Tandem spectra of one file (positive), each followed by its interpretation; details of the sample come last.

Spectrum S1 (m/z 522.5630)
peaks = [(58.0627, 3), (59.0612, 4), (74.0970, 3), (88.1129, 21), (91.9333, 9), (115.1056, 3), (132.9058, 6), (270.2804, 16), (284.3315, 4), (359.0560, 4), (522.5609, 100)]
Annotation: Best ion formula, uncertain: C35H72NO+. RT 15.3 min.
Fragment ions: m/z 74.0970 C4H12N+; m/z 88.1129 C5H14N+; m/z 270.2804 C17H36NO+; m/z 284.3315 C19H42N+; m/z 522.5609 C35H72NO+ precursor
Ranked candidates for C35H71NO [M+H]+: N-octadecylheptadecanamide, CCCCCCCCCCCCCCCCCCNC(=O)CCCCCCCCCCCCCCCC, p=0.18; CCCCCCCCCCCCCCCCCCN(C)C(=O)CCCCCCCCCCCCCCC (in silico), p=0.05; none of these, p=0.77

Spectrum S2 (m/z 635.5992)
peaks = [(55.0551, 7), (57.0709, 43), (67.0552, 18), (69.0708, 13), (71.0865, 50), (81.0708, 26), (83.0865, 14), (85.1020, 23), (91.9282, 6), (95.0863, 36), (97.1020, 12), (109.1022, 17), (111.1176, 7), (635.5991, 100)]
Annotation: Best ion formula, uncertain: C41H79O4+. RT 15.3 min.
Fragment ions: m/z 55.0551 C4H7+; m/z 57.0709 C4H9+; m/z 67.0552 C5H7+; m/z 69.0708 C5H9+; m/z 71.0865 C5H11+; m/z 81.0708 C6H9+; m/z 83.0865 C6H11+; m/z 85.1020 C6H13+; m/z 95.0863 C7H11+; m/z 97.1020 C7H13+; m/z 109.1022 C8H13+; m/z 111.1176 C8H15+; m/z 635.5991 C41H79O4+ precursor

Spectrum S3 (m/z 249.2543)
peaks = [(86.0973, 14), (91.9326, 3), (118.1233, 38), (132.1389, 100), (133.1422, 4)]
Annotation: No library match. No confident formula. Small ions: 132.1389 C7H18NO+, 118.1233 C6H16NO+. RT 15.3 min.

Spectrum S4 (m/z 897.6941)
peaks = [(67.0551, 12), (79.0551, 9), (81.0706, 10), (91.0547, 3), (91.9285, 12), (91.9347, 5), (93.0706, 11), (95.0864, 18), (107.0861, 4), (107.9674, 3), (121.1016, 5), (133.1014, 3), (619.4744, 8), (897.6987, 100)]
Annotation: Best ion formula, uncertain: C57H94NaO6+. RT 15.3 min.
Fragment ions: m/z 67.0551 C5H7+; m/z 79.0551 C6H7+; m/z 81.0706 C6H9+; m/z 91.0547 C7H7+; m/z 93.0706 C7H9+; m/z 95.0864 C7H11+; m/z 107.0861 C8H11+; m/z 121.1016 C9H13+; m/z 133.1014 C10H13+; m/z 897.6987 C57H94NaO6+ precursor

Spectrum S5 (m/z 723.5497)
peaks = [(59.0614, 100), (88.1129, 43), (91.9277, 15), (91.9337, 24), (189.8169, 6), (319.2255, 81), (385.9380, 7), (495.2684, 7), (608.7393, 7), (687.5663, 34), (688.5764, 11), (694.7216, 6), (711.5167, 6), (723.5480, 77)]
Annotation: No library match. No confident formula. Small ions: 88.1129 C5H14N+, 59.0614 C2H7N2+. RT 15.3 min.

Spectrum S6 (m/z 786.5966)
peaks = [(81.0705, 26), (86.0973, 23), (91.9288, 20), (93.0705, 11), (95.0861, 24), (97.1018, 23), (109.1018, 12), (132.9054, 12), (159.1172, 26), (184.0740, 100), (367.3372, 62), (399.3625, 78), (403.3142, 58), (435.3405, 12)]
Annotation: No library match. No confident formula. Small ions: 159.1172 C12H15+, 109.1018 C8H13+, 97.1018 C7H13+, 95.0861 C7H11+, 93.0705 C7H9+, 86.0973 C5H12N+, 81.0705 C6H9+. RT 15.3 min.

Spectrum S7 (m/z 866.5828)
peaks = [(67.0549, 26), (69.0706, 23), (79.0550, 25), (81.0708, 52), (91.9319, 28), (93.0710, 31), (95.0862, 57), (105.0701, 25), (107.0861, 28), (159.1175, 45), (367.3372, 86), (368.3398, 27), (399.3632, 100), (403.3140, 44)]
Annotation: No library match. No confident formula. Small ions: 159.1175 C12H15+, 107.0861 C8H11+, 105.0701 C8H9+, 95.0862 C7H11+, 93.0710 C7H9+, 81.0708 C6H9+, 79.0550 C6H7+, 69.0706 C5H9+, 67.0549 C5H7+. RT 15.4 min.

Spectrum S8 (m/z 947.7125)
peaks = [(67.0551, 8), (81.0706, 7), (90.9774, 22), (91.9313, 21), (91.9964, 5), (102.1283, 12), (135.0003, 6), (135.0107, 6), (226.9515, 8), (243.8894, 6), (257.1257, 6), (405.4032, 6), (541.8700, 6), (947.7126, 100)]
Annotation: Best ion formula, uncertain: C61H96NaO6+. A better scan would help confirm this. RT 15.4 min.

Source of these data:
Organism: Homo sapiens
Instrument: Q-Exactive
Preparation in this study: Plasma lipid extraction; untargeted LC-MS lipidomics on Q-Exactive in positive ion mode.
Clinical group: early-stage lung cancer
Method: positive mode LC-MS, Q-Exactive
Material: plasma
Project: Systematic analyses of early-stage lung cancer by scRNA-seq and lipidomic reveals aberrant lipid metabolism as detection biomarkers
